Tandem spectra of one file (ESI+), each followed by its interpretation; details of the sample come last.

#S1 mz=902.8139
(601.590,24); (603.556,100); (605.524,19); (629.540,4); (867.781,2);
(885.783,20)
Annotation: Tentative composition C57H108NO6+. It comes off at 28.1 min.
Annotated peaks: 601.590: C41H77O2+; 603.556: C36H75O6+

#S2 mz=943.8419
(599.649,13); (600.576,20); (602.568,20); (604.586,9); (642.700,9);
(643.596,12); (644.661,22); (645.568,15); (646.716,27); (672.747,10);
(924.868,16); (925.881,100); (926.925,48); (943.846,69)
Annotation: Tentative composition C59H111N2O6+. This ion alone may not settle the call. It comes off at 28.2 min.

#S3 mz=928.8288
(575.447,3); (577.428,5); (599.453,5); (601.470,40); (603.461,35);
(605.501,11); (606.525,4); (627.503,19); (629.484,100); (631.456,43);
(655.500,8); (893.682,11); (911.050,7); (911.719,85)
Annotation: Composition C59H110NO6+; not identified further. A better scan would help confirm this. Some main peaks are unassigned, so the spectrum may be mixed. It comes off at 28.2 min.

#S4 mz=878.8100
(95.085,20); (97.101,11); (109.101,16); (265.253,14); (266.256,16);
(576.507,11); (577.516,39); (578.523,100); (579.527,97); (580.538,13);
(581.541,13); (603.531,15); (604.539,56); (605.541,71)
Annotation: Tentative composition C55H106NO6+. The selected precursor is its M+2 isotope peak. It comes off at 28.2 min.

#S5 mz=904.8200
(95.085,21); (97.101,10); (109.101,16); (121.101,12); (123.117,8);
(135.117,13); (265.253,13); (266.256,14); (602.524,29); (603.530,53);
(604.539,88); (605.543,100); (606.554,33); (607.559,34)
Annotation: Composition C57H108NO6+; not identified further. The selected precursor is its M+2 isotope peak. It comes off at 28.2 min.

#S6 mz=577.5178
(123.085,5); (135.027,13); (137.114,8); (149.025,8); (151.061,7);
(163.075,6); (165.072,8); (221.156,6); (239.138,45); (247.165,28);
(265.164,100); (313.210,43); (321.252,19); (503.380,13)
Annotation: Composition C37H69O4+; not identified further. A better scan would help confirm this. Some main peaks are unassigned, so the spectrum may be mixed. It comes off at 28.3 min.

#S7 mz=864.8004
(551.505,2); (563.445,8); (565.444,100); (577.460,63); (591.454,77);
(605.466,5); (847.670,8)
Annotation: Tentative composition C54H106NO6+. A better scan would help confirm this. Some main peaks are unassigned, so the spectrum may be mixed. It comes off at 28.3 min.

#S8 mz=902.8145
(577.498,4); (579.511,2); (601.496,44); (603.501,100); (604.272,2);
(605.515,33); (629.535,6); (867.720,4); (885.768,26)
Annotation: Tentative composition C57H108NO6+. It comes off at 28.3 min.

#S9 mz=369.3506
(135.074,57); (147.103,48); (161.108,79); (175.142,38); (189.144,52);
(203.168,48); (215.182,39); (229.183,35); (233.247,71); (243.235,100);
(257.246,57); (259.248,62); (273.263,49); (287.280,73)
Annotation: Composition C27H45+; not identified further. A better scan would help confirm this. Some main peaks are unassigned, so the spectrum may be mixed. It comes off at 28.3 min.

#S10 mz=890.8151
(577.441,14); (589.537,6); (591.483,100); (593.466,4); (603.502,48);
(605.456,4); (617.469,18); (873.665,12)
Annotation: Tentative composition C56H108NO6+. A better scan would help confirm this. It comes off at 28.3 min.

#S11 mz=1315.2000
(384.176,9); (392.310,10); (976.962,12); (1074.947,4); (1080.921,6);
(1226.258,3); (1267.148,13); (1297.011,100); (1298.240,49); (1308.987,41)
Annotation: Composition C90H156NO4+; not identified further. This ion alone may not settle the call. Some main peaks are unassigned, so the spectrum may be mixed. It comes off at 28.4 min.

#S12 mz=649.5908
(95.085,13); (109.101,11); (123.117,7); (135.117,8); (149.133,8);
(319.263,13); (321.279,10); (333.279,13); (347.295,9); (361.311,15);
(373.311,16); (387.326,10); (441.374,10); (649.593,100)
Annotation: Tentative composition C45H77O2+. It comes off at 28.4 min.
Annotated peaks: 95.085: C7H11+; 109.101: C8H13+; 123.117: C9H15+; 135.117: C10H15+; 149.133: C11H17+; 319.263: C21H35O2+; 321.279: C21H37O2+; 333.279: C22H37O2+; 347.295: C23H39O2+; 361.311: C24H41O2+; 373.311: C25H41O2+; 387.326: C26H43O2+; 441.374: C30H49O2+; 649.593: C45H77O2+ precursor

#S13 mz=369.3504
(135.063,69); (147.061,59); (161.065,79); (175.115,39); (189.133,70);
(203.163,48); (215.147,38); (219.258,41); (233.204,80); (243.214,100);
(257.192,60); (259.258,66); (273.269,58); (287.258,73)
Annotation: Composition C27H45+; not identified further. A better scan would help confirm this. Some main peaks are unassigned, so the spectrum may be mixed. It comes off at 28.4 min.

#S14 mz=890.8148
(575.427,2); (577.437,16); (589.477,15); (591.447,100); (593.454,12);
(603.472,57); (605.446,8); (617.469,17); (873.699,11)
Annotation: Tentative composition C56H108NO6+. A better scan would help confirm this. Some main peaks are unassigned, so the spectrum may be mixed. It comes off at 28.4 min.

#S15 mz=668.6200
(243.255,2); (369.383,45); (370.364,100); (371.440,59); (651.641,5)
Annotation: Tentative composition C41H82NO5+. A better scan would help confirm this. It comes off at 28.5 min.

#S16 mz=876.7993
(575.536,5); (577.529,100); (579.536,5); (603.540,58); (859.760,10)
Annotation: Composition C55H106NO6+; not identified further. A better scan would help confirm this. It comes off at 28.5 min.

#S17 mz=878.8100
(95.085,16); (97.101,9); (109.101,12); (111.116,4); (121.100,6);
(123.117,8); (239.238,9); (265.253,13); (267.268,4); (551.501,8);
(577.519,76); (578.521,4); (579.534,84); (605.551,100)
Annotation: Tentative composition C55H106NO6+. The selected precursor is its M+2 isotope peak. It comes off at 28.5 min.

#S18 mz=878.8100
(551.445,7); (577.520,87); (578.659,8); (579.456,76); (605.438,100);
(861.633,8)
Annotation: Tentative composition C55H106NO6+. The selected precursor is its M+2 isotope peak. It comes off at 28.5 min.

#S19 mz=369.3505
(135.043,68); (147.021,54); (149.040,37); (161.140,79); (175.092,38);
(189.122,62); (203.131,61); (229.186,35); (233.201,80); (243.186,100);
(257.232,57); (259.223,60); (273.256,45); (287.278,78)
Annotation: Composition C27H45+; not identified further. A better scan would help confirm this. Some main peaks are unassigned, so the spectrum may be mixed. It comes off at 28.6 min.

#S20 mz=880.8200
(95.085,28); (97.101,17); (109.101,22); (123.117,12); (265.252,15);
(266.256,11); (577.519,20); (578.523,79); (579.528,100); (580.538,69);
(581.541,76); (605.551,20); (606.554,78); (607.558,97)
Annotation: Tentative composition C55H108NO6+. The selected precursor is its M+2 isotope peak. It comes off at 28.6 min.

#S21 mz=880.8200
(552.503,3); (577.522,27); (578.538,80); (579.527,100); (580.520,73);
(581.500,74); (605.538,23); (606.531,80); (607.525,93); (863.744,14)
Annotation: Tentative composition C55H108NO6+. The selected precursor is its M+2 isotope peak. It comes off at 28.6 min.

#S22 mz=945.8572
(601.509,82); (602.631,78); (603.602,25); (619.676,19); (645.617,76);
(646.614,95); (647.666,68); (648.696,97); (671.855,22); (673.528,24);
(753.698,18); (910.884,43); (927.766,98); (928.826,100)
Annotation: Composition C59H113N2O6+; not identified further. This ion alone may not settle the call. It comes off at 28.6 min.

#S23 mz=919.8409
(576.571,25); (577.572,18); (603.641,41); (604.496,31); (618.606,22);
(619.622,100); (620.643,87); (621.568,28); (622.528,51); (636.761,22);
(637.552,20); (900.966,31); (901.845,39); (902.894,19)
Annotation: Tentative composition C57H111N2O6+. This ion alone may not settle the call. It comes off at 28.6 min.

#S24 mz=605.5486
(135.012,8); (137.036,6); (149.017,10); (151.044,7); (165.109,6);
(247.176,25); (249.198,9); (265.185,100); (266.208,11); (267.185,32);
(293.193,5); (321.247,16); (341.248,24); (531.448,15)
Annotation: Composition C39H73O4+; not identified further. A better scan would help confirm this. Some main peaks are unassigned, so the spectrum may be mixed. It comes off at 28.6 min.

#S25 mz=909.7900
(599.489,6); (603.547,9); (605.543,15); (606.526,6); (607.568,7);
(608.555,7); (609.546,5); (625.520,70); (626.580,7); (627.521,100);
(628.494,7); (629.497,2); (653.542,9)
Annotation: Tentative composition C57H106NaO6+. It comes off at 28.6 min.

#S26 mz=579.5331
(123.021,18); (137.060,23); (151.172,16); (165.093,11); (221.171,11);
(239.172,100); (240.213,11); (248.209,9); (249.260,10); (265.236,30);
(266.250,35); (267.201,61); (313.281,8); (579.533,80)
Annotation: Composition C37H71O4+; not identified further. A better scan would help confirm this. Some main peaks are unassigned, so the spectrum may be mixed. It comes off at 28.7 min.

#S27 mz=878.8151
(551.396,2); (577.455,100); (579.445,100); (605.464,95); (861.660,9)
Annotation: Tentative composition C55H108NO6+. Some main peaks are unassigned, so the spectrum may be mixed. It comes off at 28.7 min.

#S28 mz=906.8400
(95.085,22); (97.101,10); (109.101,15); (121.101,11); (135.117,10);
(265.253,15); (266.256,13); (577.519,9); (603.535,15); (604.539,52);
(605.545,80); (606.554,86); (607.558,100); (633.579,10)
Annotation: Composition C57H110NO6+; not identified further. The selected precursor is its M+2 isotope peak. It comes off at 28.7 min.

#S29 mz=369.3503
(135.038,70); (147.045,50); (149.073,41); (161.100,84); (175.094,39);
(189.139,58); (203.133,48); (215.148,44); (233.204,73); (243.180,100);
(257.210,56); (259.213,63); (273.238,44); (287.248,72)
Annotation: Composition C27H45+; not identified further. A better scan would help confirm this. Some main peaks are unassigned, so the spectrum may be mixed. It comes off at 28.7 min.

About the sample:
Mass spectrometer: LTQ Velos ETD
Method: LC-MS/MS lipidomics, positive mode
Run type: pooled QC
Data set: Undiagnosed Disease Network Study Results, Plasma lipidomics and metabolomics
